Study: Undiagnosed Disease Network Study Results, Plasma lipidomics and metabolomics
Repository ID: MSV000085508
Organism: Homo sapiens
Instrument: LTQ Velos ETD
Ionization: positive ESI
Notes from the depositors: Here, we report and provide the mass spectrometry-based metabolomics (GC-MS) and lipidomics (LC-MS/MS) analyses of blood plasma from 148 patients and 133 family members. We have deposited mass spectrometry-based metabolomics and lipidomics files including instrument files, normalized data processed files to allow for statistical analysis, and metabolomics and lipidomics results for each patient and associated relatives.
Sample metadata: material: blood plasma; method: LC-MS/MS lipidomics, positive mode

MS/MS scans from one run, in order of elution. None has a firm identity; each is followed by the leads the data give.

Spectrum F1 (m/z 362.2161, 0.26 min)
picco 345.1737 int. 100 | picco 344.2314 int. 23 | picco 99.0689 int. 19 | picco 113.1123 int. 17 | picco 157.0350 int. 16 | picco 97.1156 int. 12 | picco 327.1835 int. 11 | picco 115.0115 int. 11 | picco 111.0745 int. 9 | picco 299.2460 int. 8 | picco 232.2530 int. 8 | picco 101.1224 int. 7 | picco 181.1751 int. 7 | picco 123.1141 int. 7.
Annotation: Ion formula C17H32NO7+; adduct and structure open. A better scan would help confirm this. Some main peaks are unassigned, so the spectrum may be mixed.

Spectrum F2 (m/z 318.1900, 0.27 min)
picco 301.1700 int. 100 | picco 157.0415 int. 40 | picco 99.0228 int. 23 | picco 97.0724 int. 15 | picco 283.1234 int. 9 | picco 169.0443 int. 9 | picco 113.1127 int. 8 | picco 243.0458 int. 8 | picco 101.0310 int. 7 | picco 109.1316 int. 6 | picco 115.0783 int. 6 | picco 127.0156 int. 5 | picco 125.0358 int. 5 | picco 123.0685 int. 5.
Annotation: Ion formula C15H28NO6+; adduct and structure open. A better scan would help confirm this. Some main peaks are unassigned, so the spectrum may be mixed.

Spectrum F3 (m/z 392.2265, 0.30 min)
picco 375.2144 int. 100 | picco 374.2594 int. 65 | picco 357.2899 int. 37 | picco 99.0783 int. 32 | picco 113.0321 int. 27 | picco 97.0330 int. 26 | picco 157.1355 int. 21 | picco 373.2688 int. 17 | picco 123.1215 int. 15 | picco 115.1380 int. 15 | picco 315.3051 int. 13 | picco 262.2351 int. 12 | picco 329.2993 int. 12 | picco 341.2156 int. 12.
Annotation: No confident match or formula.

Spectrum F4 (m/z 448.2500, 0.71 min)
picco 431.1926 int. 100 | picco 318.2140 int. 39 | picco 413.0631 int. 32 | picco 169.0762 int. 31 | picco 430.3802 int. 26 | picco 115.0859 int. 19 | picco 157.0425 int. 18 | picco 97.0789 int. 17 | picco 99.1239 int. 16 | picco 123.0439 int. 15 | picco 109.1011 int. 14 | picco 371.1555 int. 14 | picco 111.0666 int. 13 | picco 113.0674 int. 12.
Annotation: Fragments with one fitting formula: 169.0762 C11H9N2+, 123.0439 C7H7O2+, 115.0859 C5H11N2O+, 109.1011 C8H13+.

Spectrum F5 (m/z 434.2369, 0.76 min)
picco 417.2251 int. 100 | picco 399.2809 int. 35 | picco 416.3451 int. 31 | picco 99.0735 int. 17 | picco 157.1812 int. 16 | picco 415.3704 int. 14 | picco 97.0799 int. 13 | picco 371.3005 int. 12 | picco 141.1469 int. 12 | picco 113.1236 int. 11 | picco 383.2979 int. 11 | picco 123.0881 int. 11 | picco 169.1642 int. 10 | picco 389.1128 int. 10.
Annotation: Ion formula probably C20H36NO9+. A better scan would help confirm this. Some main peaks are unassigned, so the spectrum may be mixed.

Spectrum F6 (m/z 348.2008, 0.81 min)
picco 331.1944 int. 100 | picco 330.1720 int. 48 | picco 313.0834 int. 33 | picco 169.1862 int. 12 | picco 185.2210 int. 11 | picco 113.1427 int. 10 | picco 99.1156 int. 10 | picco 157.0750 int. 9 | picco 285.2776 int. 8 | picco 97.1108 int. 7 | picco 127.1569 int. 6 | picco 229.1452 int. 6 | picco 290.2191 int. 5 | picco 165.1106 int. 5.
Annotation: Ion formula probably C16H30NO7+. A better scan would help confirm this. Some main peaks are unassigned, so the spectrum may be mixed.

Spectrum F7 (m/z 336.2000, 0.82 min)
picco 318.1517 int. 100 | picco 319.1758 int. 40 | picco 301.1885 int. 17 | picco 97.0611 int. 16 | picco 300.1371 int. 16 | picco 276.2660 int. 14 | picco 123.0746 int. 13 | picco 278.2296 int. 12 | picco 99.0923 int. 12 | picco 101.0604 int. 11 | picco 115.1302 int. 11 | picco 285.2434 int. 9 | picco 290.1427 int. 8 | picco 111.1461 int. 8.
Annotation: Ion formula probably C15H30NO7+. The call may need more than this one scan. Some main peaks are unassigned, so the spectrum may be mixed.

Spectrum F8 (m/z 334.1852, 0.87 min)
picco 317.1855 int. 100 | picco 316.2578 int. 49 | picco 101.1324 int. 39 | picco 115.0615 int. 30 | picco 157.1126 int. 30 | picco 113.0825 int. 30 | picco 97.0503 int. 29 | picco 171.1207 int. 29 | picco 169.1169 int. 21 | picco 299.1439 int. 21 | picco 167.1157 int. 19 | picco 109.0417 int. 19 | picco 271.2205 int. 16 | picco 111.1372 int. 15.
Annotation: Fragments with one fitting formula: 101.1324 C7H17+, 97.0503 C3H5N4+.

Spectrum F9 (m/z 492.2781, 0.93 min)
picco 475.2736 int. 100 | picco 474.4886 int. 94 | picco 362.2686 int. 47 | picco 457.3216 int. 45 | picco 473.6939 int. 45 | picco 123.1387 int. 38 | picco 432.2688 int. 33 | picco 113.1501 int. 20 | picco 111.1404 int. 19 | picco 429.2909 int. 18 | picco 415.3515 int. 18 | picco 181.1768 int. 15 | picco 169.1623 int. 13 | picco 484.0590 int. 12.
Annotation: Ion formula probably C23H42NO10+. A better scan would help confirm this.

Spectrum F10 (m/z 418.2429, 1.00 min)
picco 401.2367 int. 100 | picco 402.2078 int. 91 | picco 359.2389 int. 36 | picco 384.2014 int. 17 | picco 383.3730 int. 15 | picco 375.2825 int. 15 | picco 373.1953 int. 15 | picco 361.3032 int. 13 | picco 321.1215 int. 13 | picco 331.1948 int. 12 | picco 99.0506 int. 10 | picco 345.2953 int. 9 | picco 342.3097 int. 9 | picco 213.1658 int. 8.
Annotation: Ion formula probably C20H36NO8+. A better scan would help confirm this. Some main peaks are unassigned, so the spectrum may be mixed.

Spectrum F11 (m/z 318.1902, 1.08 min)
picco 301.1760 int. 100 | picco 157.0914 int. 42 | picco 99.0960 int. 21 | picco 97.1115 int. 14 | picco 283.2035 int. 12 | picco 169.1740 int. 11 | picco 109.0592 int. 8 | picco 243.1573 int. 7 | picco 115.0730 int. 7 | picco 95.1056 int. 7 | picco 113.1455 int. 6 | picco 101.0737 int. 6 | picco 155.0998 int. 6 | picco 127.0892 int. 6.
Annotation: Ion formula C15H28NO6+; adduct and structure open. A better scan would help confirm this. Some main peaks are unassigned, so the spectrum may be mixed.

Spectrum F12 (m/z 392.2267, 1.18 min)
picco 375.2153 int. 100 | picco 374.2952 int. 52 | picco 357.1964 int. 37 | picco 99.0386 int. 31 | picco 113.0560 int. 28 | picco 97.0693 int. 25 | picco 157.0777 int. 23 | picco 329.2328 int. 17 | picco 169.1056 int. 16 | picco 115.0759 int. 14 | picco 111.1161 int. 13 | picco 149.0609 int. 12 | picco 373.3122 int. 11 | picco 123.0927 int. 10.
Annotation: Fragments with one fitting formula: 111.1161 C8H15+.

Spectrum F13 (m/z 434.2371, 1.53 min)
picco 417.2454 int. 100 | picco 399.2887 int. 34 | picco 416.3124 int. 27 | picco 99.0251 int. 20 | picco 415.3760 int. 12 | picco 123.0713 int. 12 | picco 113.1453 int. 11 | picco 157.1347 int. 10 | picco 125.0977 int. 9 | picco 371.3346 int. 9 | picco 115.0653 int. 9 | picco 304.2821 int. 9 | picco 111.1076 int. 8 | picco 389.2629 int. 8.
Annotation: Ion formula probably C20H36NO9+. A better scan would help confirm this. Some main peaks are unassigned, so the spectrum may be mixed.

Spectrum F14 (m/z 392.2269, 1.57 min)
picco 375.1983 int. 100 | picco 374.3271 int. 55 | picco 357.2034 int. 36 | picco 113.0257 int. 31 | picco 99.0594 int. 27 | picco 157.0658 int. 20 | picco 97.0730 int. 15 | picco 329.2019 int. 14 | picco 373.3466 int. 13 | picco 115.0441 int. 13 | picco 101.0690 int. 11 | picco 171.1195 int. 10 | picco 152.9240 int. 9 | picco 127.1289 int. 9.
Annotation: Ion formula probably C19H30N5O4+. A better scan would help confirm this.

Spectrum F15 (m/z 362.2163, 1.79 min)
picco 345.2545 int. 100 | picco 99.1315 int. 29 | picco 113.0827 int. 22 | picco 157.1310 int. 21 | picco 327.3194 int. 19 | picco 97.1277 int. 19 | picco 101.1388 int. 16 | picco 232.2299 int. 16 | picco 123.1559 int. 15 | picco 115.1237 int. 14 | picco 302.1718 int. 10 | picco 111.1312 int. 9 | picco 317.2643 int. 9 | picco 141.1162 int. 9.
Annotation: Ion formula C17H32NO7+; adduct and structure open. A better scan would help confirm this. Some main peaks are unassigned, so the spectrum may be mixed.

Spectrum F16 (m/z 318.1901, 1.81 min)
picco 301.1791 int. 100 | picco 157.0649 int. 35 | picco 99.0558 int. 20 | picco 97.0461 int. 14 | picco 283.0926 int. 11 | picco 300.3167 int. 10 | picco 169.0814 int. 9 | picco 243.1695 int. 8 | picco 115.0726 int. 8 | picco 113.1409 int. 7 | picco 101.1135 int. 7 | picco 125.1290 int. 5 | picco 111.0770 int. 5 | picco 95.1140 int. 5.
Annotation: Ion formula C15H28NO6+; adduct and structure open. A better scan would help confirm this. Some main peaks are unassigned, so the spectrum may be mixed.

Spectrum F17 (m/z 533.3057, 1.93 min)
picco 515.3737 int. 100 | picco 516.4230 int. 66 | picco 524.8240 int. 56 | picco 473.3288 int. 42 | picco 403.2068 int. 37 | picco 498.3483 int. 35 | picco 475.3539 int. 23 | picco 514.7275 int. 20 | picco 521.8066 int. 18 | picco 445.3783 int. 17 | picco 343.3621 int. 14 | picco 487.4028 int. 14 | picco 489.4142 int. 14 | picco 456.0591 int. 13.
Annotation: Ion formula probably C28H46NaO8+. A better scan would help confirm this. Some main peaks are unassigned, so the spectrum may be mixed.

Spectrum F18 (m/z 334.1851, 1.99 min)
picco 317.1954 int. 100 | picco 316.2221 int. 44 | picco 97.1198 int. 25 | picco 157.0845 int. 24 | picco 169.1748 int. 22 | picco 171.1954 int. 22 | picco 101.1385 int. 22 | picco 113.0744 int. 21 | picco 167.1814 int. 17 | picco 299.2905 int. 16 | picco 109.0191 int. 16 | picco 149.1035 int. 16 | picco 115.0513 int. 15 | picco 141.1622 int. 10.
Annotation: Ion formula probably C15H28NO7+. A better scan would help confirm this. Some main peaks are unassigned, so the spectrum may be mixed.

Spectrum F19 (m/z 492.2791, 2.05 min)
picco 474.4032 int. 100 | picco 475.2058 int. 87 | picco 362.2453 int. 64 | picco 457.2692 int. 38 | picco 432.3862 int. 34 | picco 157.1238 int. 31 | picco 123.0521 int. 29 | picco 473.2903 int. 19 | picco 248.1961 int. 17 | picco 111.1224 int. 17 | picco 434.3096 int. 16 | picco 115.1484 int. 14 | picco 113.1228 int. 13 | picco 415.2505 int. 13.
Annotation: Ion formula C23H42NO10+; adduct and structure open. A better scan would help confirm this.

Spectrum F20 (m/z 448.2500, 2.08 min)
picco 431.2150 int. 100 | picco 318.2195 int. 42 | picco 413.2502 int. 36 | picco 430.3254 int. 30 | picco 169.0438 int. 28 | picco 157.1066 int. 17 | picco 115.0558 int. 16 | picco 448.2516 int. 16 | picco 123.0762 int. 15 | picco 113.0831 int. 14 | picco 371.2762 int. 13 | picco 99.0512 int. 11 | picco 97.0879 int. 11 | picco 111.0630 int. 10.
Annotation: Not annotated.

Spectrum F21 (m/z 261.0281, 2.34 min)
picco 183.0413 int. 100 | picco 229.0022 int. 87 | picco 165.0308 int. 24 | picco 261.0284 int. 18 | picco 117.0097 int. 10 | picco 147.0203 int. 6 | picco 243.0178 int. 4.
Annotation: Likely metal adduct ion. Confidence 0.72.

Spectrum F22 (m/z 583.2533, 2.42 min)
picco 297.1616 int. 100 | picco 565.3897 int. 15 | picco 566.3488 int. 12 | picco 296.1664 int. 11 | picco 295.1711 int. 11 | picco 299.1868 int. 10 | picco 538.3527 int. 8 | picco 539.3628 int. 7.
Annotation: Ion formula probably C33H35N4O6+. A better scan would help confirm this.

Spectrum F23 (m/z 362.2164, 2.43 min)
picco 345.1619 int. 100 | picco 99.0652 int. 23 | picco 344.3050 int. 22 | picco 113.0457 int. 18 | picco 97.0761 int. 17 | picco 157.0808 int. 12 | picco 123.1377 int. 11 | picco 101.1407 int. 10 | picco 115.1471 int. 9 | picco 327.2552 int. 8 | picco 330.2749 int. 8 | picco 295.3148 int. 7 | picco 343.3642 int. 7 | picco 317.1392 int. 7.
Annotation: Ion formula C17H32NO7+; adduct and structure open. A better scan would help confirm this.

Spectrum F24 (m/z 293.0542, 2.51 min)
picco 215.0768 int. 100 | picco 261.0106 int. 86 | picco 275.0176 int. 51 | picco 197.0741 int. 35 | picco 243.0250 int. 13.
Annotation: Likely inorganic or metal-containing ion. A better scan would help confirm this. Confidence 0.78.

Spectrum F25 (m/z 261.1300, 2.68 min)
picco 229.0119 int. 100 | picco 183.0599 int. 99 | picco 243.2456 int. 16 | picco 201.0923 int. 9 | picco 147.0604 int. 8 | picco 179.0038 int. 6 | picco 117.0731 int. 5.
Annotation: Ion formula C10H22NaO6+; adduct and structure open. This ion alone may not settle the call. Some main peaks are unassigned, so the spectrum may be mixed.

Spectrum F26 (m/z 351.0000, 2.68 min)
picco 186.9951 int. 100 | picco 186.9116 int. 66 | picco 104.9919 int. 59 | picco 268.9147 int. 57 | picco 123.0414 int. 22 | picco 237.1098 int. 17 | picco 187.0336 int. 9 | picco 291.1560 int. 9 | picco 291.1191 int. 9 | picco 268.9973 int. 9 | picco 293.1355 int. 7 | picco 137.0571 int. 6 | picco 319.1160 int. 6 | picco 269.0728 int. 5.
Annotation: Probably not a sample metabolite as such: salt cluster ion, C8H12O8Na5+. A better scan would help confirm this. Confidence 0.95.

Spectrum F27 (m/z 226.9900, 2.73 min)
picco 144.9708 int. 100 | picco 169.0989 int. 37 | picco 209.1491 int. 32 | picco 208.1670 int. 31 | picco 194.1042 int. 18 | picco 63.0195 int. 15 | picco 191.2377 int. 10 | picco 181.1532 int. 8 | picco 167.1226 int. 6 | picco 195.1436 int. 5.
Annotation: Likely inorganic or metal-containing ion. A better scan would help confirm this. Confidence 0.78.

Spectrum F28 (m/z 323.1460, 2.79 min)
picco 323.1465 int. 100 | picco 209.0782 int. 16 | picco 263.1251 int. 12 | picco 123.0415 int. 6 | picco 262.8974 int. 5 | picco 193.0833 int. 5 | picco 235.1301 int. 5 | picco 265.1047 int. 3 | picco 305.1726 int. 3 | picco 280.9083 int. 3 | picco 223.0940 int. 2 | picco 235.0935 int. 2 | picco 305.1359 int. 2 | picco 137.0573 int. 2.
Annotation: Likely formula C15H24O6 ([M+Na]+, ion C15H24NaO6+). Confidence 0.75.
Peaks: 123.0415 C5H8NaO2+; 137.0573 C6H10NaO2+; 193.0833 C9H14NaO3+; 209.0782 C9H14NaO4+; 223.0940 C10H16NaO4+; 235.0935 C11H16NaO4+ (C4H8O2 lost); 235.1301 C12H20NaO3+ (C3H4O3 lost); 263.1251 C13H20NaO4+ (C2H4O2 lost); 265.1047 C12H18NaO5+ (C3H6O lost); 305.1359 C15H22NaO5+ (H2O lost); 323.1465 precursor

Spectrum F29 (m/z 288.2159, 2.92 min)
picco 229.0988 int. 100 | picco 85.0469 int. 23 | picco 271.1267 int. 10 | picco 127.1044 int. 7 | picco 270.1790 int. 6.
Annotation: Ion formula probably C15H30NO4+. Some main peaks are unassigned, so the spectrum may be mixed.
